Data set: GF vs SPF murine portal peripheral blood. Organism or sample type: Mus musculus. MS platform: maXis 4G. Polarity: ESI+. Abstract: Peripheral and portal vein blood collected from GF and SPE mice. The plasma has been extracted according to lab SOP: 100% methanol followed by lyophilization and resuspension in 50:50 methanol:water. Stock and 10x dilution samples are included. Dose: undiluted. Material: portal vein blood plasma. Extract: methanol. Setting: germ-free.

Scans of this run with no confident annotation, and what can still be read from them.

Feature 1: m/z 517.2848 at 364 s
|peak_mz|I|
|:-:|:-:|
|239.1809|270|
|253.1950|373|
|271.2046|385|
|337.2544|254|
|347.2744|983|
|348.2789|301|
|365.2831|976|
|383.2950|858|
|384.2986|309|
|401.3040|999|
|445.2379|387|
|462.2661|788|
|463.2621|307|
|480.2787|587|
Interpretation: Ion formula probably C26H45O8S+. This scan alone may not settle the call.

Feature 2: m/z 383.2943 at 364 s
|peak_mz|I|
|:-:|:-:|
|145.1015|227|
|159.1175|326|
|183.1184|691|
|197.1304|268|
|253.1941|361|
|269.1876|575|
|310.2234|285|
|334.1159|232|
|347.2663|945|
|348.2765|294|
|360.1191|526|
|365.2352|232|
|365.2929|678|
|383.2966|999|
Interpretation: Ion formula probably C26H39O2+. Much of the strong signal is not assigned to this ion.

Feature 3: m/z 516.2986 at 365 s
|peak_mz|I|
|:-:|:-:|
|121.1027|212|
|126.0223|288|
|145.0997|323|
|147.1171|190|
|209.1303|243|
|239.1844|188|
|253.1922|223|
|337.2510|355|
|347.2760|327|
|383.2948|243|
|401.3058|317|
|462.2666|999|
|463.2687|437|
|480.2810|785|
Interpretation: Likely formula C26H45NO7S ([M+H]+, ion C26H46NO7S+).

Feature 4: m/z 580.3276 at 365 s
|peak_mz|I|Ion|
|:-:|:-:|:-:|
|119.0857|126|C9H11+|
|148.0052|999|C2H7NNaO3S+|
|184.0806|103|C9H14NOS+|
|393.3218|141|C21H45O6+|
|429.3385|113|C28H45O3+|
|487.3380|125||
|526.2991|190||
|542.2947|150||
|544.3051|460||
|545.3076|225||
|561.2570|98||
|562.3189|137|C29H49NNaO6S+ loss of H2O|
|578.3021|267||
|580.3276|757|precursor|
Interpretation: Likely formula C29H51NO7S ([M+Na]+, ion C29H51NNaO7S+). Estimated probability 0.79.
Ranked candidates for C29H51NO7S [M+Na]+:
CC(CCCC(C)C1CCC2C3C(O)CC4CC(O)CCC4(C)C3CC(O)C12C)C(=O)NCCS(=O)(=O)O: 0.05
CC(CCCC(C)C1CCC2C3C(O)CC4CC(O)CC(O)C4(C)C3CCC12C)C(=O)NCCS(=O)(=O)O: 0.04
COC1CC2CCC(C(O)CC3CC(O)CCC32C)C2CCC(C(C)CCC(=O)NCCS(=O)(=O)O)C12C: 0.04
not listed: 0.87

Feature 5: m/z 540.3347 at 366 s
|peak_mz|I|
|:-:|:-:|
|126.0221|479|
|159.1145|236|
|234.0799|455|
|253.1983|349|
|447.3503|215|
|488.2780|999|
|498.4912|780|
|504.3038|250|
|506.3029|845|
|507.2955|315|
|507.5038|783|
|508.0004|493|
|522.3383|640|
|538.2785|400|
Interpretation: Ion formula C29H50NO6S+; adduct and structure open. Another ion of the same compound would help confirm this. Much of the strong signal is not assigned to this ion.

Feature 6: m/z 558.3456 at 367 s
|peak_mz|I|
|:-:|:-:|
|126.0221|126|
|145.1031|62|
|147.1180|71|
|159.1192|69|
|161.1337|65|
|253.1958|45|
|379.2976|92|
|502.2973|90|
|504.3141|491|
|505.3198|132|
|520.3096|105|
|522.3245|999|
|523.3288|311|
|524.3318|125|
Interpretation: Likely formula C29H51NO7S ([M+H]+, ion C29H52NO7S+).

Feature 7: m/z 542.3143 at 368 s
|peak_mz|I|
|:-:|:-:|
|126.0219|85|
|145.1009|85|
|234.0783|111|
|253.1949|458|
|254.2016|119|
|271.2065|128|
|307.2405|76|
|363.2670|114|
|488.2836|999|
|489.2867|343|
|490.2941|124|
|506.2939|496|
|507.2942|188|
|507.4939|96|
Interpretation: Likely formula C28H47NO7S ([M+H]+, ion C28H48NO7S+).

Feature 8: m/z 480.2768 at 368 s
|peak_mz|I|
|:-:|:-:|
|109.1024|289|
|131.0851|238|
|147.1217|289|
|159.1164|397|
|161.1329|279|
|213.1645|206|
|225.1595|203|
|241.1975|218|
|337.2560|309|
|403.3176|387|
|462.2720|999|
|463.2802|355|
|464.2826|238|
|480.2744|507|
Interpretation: Small ions: 161.1329 C12H17+.

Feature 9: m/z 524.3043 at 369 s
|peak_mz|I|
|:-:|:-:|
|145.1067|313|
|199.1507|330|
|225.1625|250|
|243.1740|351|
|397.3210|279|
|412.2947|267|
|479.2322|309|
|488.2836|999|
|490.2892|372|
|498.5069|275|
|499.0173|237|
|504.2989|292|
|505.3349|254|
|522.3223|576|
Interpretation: Ion formula probably C28H46NO6S+. Another ion of the same compound would help confirm this.

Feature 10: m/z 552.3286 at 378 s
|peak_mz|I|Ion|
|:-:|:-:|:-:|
|86.0995|54||
|104.1076|491|C5H14NO+|
|105.1100|84||
|125.0005|64|C2H6O4P+|
|184.0739|810|C5H15NO4P+|
|185.0792|83||
|417.3298|44||
|453.3594|55||
|457.3241|65||
|473.3241|44||
|475.3425|169||
|532.3039|55||
|550.3147|999||
|552.3329|380|precursor|
Interpretation: Ion formula C26H51NO9P+; adduct and structure open. Estimated probability 1.00.

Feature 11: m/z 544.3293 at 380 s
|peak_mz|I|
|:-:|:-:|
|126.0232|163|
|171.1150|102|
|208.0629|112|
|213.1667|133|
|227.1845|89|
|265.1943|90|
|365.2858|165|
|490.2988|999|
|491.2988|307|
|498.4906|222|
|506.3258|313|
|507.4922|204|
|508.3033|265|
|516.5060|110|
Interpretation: Mass differences fit 3 H2O to 490.2988.

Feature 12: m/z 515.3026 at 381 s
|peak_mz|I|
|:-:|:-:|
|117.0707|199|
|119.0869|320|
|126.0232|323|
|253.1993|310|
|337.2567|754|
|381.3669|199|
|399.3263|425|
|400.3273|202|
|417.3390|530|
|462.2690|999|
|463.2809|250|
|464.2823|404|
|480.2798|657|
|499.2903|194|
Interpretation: Ion formula C27H47O7S+; adduct and structure open. This scan alone may not settle the call.

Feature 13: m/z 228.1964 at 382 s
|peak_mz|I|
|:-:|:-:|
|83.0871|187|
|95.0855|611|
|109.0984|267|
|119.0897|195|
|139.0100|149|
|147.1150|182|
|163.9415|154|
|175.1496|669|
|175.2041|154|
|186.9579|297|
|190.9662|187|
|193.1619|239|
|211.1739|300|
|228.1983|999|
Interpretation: Small ions: 95.0855 C7H11+.

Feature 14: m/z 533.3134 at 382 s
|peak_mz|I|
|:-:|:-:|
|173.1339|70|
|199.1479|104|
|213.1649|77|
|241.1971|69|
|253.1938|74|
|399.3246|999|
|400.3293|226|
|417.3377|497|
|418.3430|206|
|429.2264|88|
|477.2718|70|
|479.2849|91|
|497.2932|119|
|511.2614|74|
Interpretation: Ion formula C27H49O8S+; adduct and structure open. Much of the strong signal is not assigned to this ion.

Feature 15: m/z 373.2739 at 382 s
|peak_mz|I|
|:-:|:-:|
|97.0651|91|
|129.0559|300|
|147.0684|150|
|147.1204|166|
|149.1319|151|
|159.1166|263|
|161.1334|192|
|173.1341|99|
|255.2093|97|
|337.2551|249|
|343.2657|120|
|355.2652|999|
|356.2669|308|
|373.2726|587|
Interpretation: Mass differences fit H2O to 355.2652, CH2O to 343.2657, 2 H2O to 337.2551. Small ions: 161.1334 C12H17+, 97.0651 C6H9O+.

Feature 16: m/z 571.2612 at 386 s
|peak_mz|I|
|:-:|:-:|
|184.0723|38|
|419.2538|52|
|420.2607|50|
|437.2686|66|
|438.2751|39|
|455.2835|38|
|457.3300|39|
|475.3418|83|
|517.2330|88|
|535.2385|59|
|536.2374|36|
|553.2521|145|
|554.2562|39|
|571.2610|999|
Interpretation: Mass differences fit H2O to 553.2521, 3 H2O to 517.2330.

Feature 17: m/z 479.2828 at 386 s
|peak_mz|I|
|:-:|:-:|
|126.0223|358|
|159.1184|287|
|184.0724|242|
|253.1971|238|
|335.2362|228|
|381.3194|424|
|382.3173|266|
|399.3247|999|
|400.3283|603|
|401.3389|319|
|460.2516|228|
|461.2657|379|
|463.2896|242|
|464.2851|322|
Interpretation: Ion formula probably C27H43O5S+. May be an in-source fragment.

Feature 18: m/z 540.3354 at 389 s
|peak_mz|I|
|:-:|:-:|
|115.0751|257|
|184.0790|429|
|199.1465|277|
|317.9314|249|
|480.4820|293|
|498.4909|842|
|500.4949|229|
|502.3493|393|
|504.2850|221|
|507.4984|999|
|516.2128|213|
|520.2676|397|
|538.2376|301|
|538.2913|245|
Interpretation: Not annotated.

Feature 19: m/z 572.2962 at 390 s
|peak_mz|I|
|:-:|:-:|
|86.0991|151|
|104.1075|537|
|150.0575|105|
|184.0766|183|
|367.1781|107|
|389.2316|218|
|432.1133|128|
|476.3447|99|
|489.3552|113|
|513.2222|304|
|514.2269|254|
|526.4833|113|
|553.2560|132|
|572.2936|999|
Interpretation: Small ions: 104.1075 C5H14NO+.

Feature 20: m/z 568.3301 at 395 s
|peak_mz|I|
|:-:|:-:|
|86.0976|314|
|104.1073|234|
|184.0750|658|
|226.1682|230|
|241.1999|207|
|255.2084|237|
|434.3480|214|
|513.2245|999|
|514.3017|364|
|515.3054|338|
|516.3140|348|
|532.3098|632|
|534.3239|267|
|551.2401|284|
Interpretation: Mass differences fit 3 H2O to 514.3017. Small ions: 104.1073 C5H14NO+.

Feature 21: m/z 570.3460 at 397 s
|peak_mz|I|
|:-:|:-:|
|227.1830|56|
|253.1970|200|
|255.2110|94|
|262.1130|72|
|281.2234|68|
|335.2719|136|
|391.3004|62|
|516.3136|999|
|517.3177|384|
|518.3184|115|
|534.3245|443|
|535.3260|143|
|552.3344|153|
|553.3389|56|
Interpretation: Ion formula probably C30H52NO7S+.

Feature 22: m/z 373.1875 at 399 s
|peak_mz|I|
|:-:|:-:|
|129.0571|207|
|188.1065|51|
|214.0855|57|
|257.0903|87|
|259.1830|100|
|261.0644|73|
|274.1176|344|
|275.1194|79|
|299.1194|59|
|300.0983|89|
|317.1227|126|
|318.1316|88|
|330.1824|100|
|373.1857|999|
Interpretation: Probably not a sample metabolite as such: calcium adduct ion, CaC15H31N3O5+. Estimated probability 0.74.

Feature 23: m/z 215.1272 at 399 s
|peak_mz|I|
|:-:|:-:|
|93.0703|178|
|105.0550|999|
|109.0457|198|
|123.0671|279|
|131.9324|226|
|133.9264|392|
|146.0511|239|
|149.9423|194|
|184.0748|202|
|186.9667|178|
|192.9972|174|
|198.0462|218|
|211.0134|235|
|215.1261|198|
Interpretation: Small ions: 123.0671 C5H7N4+, 105.0550 C4H9O3+, 93.0703 C7H9+.

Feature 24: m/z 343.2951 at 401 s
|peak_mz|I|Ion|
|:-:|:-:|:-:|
|85.0286|94|C4H5O2+|
|142.9380|53||
|149.0120|57||
|162.1821|64||
|174.0101|54||
|211.0649|80||
|240.2340|999|C15H30NO+|
|241.2368|203||
|290.8091|82||
|295.1394|61||
|299.0620|57||
|317.1381|74||
|328.1649|87||
|341.1382|68||
Interpretation: Ion formula probably C19H39N2O3+. Estimated probability 0.58.

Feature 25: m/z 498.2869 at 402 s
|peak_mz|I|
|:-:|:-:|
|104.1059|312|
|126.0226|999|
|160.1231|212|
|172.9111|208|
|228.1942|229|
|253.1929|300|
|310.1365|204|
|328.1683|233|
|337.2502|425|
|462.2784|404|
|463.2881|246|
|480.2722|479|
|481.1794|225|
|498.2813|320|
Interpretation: Not annotated.

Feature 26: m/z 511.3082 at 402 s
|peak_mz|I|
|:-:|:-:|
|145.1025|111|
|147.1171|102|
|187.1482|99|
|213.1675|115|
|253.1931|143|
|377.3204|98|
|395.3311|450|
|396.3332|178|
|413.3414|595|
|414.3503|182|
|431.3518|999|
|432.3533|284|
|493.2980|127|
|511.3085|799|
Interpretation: Likely formula C28H50O8S ([M+H-2H2O]+, ion C28H47O6S+).

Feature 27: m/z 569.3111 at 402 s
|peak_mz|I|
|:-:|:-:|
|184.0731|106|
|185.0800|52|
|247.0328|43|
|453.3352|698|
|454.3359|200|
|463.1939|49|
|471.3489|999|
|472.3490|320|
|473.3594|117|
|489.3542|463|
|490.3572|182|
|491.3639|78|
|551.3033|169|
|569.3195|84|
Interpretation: Ion formula probably C28H50NaO8S+. This scan alone may not settle the call.

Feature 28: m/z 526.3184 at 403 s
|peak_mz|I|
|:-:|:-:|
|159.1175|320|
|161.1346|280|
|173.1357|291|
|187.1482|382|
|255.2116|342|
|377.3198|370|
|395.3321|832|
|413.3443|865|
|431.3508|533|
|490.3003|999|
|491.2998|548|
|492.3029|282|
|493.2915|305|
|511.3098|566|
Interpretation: Mass differences fit 2 H2O to 490.3003. Small ions: 159.1175 C12H15+.

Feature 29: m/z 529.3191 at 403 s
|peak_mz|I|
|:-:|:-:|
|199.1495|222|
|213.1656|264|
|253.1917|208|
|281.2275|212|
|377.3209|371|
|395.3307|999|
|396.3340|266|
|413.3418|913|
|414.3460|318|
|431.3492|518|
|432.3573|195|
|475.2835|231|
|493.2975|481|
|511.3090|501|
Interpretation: Ion formula C28H49O7S+; adduct and structure open.
